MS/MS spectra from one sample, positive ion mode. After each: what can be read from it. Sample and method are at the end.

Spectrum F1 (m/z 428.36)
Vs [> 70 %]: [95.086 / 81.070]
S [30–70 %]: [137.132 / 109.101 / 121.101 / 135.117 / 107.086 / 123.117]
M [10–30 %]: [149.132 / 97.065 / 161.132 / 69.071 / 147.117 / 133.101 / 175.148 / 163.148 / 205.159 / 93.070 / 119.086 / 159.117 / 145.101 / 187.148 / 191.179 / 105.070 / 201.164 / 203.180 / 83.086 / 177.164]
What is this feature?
Best ion formula, uncertain: C29H47O2+. The selected precursor is its M+1 isotope peak. RT = 314 s

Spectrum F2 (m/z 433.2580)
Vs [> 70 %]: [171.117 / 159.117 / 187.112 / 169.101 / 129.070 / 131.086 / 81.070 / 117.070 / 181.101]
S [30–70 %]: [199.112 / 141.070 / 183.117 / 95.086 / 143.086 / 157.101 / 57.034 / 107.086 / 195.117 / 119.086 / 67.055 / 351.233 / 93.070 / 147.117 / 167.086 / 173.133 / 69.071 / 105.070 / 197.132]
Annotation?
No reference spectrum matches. No formula scored well. By mass alone: 173.133 C13H17+, 171.117 C13H15+, 169.101 C13H13+, 159.117 C12H15+, 157.101 C12H13+, 143.086 C11H11+, 141.070 C11H9+, 131.086 C10H11+, 129.070 C10H9+, 119.086 C9H11+, 117.070 C9H9+, 107.086 C8H11+, 105.070 C8H9+, 95.086 C7H11+, 93.070 C7H9+, 81.070 C6H9+, 69.071 C5H9+, 67.055 C5H7+, 57.034 C3H5O+. RT = 317 s

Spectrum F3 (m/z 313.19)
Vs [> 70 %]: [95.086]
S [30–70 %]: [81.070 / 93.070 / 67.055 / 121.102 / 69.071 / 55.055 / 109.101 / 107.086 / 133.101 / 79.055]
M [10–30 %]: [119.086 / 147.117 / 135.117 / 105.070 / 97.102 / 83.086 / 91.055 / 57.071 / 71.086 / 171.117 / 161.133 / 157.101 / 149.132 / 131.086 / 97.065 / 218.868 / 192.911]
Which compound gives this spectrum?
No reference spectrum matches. No formula scored well. By mass alone: 171.117 C13H15+, 161.133 C12H17+, 157.101 C12H13+, 149.132 C11H17+, 131.086 C10H11+, 119.086 C9H11+, 109.101 C8H13+, 107.086 C8H11+, 105.070 C8H9+, 97.102 C7H13+, 97.065 C6H9O+, 95.086 C7H11+, 93.070 C7H9+, 91.055 C7H7+, 83.086 C6H11+, 81.070 C6H9+, 79.055 C6H7+, 71.086 C5H11+, 69.071 C5H9+, 67.055 C5H7+, 57.071 C4H9+, 55.055 C4H7+. Often a marker: 91.055 (benzyl or tropylium); isomers are possible. RT = 309 s

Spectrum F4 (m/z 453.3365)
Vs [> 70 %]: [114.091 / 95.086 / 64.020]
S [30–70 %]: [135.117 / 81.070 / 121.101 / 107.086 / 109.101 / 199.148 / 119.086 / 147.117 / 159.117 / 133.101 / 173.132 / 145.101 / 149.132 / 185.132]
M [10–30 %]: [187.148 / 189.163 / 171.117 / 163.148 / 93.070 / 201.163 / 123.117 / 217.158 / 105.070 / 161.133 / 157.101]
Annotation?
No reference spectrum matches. No formula scored well. By mass alone: 173.132 C13H17+, 171.117 C13H15+, 163.148 C12H19+, 161.133 C12H17+, 159.117 C12H15+, 157.101 C12H13+, 149.132 C11H17+, 145.101 C11H13+, 123.117 C9H15+, 119.086 C9H11+, 114.091 C6H12NO+, 109.101 C8H13+, 107.086 C8H11+, 105.070 C8H9+, 95.086 C7H11+, 93.070 C7H9+, 81.070 C6H9+. RT = 310 s

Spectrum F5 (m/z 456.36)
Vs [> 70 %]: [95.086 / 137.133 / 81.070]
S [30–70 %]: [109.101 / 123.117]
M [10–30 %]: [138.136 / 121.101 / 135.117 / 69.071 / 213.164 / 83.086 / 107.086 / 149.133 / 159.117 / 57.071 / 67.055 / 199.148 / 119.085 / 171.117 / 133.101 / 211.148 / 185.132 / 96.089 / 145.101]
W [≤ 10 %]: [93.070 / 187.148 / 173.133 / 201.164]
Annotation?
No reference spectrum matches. No formula scored well. By mass alone: 173.133 C13H17+, 171.117 C13H15+, 159.117 C12H15+, 149.133 C11H17+, 145.101 C11H13+, 137.133 C10H17+, 123.117 C9H15+, 119.085 C9H11+, 109.101 C8H13+, 107.086 C8H11+, 95.086 C7H11+, 93.070 C7H9+, 83.086 C6H11+, 81.070 C6H9+, 69.071 C5H9+, 67.055 C5H7+, 57.071 C4H9+. RT = 312 s

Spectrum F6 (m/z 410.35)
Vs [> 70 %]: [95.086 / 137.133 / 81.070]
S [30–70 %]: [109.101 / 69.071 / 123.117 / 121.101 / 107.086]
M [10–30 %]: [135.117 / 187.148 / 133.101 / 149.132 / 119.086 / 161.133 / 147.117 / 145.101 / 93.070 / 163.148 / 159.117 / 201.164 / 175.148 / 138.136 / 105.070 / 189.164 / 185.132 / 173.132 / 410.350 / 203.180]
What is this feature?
Composition C29H45O+; not identified further. The selected precursor is its M+1 isotope peak. RT = 313 s

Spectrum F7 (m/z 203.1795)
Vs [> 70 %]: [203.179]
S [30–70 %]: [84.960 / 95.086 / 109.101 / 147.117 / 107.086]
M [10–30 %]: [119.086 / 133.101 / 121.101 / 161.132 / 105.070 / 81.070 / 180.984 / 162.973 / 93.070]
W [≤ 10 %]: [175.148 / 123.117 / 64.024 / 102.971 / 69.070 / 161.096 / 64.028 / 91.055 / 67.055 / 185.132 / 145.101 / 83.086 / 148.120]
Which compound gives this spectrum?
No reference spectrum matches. No formula scored well. By mass alone: 161.132 C12H17+, 145.101 C11H13+, 123.117 C9H15+, 119.086 C9H11+, 109.101 C8H13+, 107.086 C8H11+, 105.070 C8H9+, 95.086 C7H11+, 93.070 C7H9+, 91.055 C7H7+, 83.086 C6H11+, 81.070 C6H9+, 69.070 C5H9+, 67.055 C5H7+. RT = 308 s

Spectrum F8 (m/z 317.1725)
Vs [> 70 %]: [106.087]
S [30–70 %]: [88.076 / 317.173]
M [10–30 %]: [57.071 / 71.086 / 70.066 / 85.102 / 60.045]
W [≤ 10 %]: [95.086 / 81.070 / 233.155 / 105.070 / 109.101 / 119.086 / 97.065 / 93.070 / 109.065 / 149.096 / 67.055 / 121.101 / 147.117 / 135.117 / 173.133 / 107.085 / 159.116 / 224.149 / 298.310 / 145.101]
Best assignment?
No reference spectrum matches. No formula scored well. By mass alone: 119.086 C9H11+, 109.101 C8H13+, 106.087 C4H12NO2+, 105.070 C8H9+, 95.086 C7H11+, 88.076 C4H10NO+, 85.102 C6H13+, 81.070 C6H9+, 71.086 C5H11+, 70.066 C4H8N+, 60.045 C2H6NO+, 57.071 C4H9+. RT = 312 s

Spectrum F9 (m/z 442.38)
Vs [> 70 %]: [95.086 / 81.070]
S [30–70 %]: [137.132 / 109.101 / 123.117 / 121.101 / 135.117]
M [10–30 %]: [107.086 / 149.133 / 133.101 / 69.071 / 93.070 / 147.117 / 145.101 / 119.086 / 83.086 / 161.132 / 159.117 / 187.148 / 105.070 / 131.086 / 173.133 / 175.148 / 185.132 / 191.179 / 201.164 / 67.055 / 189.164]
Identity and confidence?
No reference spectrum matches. No formula scored well. By mass alone: 173.133 C13H17+, 161.132 C12H17+, 159.117 C12H15+, 149.133 C11H17+, 145.101 C11H13+, 137.132 C10H17+, 131.086 C10H11+, 123.117 C9H15+, 119.086 C9H11+, 109.101 C8H13+, 107.086 C8H11+, 105.070 C8H9+, 95.086 C7H11+, 93.070 C7H9+, 83.086 C6H11+, 81.070 C6H9+, 69.071 C5H9+, 67.055 C5H7+. RT = 307 s

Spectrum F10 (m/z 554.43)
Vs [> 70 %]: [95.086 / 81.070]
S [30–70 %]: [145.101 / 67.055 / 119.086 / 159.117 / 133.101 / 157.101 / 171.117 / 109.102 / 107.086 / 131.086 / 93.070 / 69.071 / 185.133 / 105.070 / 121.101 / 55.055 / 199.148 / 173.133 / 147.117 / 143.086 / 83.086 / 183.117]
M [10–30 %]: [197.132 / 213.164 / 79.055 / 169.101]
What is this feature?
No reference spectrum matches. No formula scored well. By mass alone: 173.133 C13H17+, 171.117 C13H15+, 169.101 C13H13+, 159.117 C12H15+, 157.101 C12H13+, 145.101 C11H13+, 143.086 C11H11+, 131.086 C10H11+, 119.086 C9H11+, 109.102 C8H13+, 107.086 C8H11+, 105.070 C8H9+, 95.086 C7H11+, 93.070 C7H9+, 83.086 C6H11+, 81.070 C6H9+, 79.055 C6H7+, 69.071 C5H9+, 67.055 C5H7+, 55.055 C4H7+. RT = 317 s

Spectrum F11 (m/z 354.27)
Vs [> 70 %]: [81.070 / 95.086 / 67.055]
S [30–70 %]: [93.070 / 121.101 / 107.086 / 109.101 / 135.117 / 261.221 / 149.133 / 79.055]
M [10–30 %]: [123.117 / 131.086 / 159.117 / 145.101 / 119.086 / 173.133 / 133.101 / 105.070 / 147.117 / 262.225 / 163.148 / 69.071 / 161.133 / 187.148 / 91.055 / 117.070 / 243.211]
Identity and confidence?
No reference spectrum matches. No formula scored well. By mass alone: 149.133 C11H17+, 145.101 C11H13+, 131.086 C10H11+, 123.117 C9H15+, 119.086 C9H11+, 117.070 C9H9+, 109.101 C8H13+, 107.086 C8H11+, 105.070 C8H9+, 95.086 C7H11+, 93.070 C7H9+, 91.055 C7H7+, 81.070 C6H9+, 79.055 C6H7+, 69.071 C5H9+, 67.055 C5H7+. RT = 313 s

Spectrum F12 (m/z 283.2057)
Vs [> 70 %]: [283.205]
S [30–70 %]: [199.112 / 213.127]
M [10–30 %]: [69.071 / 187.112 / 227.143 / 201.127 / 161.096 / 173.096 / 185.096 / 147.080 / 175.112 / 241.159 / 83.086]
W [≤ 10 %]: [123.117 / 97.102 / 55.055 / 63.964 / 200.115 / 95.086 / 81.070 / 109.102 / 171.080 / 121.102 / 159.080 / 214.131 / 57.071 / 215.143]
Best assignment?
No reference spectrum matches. No formula scored well. By mass alone: 123.117 C9H15+, 109.102 C8H13+, 97.102 C7H13+, 95.086 C7H11+, 83.086 C6H11+, 81.070 C6H9+, 69.071 C5H9+, 57.071 C4H9+, 55.055 C4H7+. RT = 311 s

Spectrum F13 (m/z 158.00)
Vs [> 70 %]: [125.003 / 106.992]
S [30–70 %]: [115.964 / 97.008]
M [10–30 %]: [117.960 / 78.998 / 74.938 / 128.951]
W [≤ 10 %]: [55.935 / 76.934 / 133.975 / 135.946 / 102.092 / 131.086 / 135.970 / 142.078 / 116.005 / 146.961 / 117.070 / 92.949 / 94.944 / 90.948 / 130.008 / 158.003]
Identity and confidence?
Reads as inorganic or metal-containing ion. A better scan would help confirm this. RT = 315 s

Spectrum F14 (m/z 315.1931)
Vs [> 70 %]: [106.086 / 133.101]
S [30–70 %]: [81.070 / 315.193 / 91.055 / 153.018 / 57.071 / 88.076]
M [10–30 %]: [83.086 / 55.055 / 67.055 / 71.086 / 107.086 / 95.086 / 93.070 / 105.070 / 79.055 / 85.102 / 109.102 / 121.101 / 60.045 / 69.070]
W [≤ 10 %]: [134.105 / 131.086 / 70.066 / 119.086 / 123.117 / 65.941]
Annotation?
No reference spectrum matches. No formula scored well. By mass alone: 131.086 C10H11+, 123.117 C9H15+, 119.086 C9H11+, 109.102 C8H13+, 107.086 C8H11+, 106.086 C4H12NO2+, 105.070 C8H9+, 95.086 C7H11+, 93.070 C7H9+, 91.055 C7H7+, 88.076 C4H10NO+, 85.102 C6H13+, 83.086 C6H11+, 81.070 C6H9+, 79.055 C6H7+, 71.086 C5H11+, 70.066 C4H8N+, 69.070 C5H9+, 67.055 C5H7+, 60.045 C2H6NO+, 57.071 C4H9+, 55.055 C4H7+. Often a marker: 91.055 (benzyl or tropylium); isomers are possible. RT = 307 s

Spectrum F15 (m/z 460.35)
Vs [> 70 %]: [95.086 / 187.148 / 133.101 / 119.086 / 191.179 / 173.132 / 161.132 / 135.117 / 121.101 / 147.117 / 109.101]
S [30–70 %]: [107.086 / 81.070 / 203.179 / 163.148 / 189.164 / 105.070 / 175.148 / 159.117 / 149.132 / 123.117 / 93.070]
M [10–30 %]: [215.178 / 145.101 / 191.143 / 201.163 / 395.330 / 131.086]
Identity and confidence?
Ion C29H47O4+, likely [M+H]+ of C29H46O4; structure open. Likely class: Prenol lipids. The selected precursor is its M+1 isotope peak. RT = 310 s

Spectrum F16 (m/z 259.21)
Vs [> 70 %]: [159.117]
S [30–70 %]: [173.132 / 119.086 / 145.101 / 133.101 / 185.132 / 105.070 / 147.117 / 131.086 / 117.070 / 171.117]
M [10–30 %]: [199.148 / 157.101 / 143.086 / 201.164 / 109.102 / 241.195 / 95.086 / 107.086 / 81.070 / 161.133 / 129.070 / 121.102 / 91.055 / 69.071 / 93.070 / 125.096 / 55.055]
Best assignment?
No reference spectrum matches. No formula scored well. By mass alone: 69.071 C5H9+, 55.055 C4H7+. RT = 315 s

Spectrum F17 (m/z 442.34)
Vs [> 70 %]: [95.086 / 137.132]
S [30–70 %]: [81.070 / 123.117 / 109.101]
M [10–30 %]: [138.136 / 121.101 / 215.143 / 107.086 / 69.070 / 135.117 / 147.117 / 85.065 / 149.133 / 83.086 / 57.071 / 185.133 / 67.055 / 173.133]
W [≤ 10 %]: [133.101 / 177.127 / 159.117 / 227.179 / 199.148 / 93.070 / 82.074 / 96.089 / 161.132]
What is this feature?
Composition C29H45O3+; not identified further. The selected precursor is its M+1 isotope peak. RT = 310 s

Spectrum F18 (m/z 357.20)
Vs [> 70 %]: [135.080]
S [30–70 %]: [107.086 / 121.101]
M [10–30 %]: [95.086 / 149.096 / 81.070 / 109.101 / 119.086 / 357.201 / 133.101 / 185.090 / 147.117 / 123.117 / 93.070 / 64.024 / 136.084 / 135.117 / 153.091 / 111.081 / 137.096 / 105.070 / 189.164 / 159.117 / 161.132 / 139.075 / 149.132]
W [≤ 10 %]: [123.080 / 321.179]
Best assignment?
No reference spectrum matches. No formula scored well. By mass alone: 161.132 C12H17+, 159.117 C12H15+, 149.132 C11H17+, 149.096 C10H13O+, 137.096 C9H13O+, 123.117 C9H15+, 123.080 C8H11O+, 119.086 C9H11+, 111.081 C7H11O+, 109.101 C8H13+, 107.086 C8H11+, 105.070 C8H9+, 95.086 C7H11+, 93.070 C7H9+, 81.070 C6H9+. RT = 311 s

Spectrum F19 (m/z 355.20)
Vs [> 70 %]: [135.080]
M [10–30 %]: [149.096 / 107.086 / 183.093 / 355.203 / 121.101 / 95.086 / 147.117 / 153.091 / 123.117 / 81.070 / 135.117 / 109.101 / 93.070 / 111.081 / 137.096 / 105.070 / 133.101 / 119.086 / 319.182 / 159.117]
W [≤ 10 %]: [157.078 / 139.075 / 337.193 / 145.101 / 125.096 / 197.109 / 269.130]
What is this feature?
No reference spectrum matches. No formula scored well. By mass alone: 159.117 C12H15+, 145.101 C11H13+, 137.096 C9H13O+, 135.080 C9H11O+, 125.096 C8H13O+, 123.117 C9H15+, 119.086 C9H11+, 111.081 C7H11O+, 109.101 C8H13+, 107.086 C8H11+, 105.070 C8H9+, 95.086 C7H11+, 93.070 C7H9+, 81.070 C6H9+. RT = 310 s

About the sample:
Source: Euphorbiaceae
Acquired on: Q-Exactive Plus
Preparation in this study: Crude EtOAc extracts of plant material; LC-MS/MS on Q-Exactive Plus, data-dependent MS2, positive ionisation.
Method: Q-Exactive Plus, ddMS2, positive mode
Extract: ethyl acetate
Setting: New Caledonia
Material: plant crude extract
Project: New Caledonian Euphorbiaceae part2
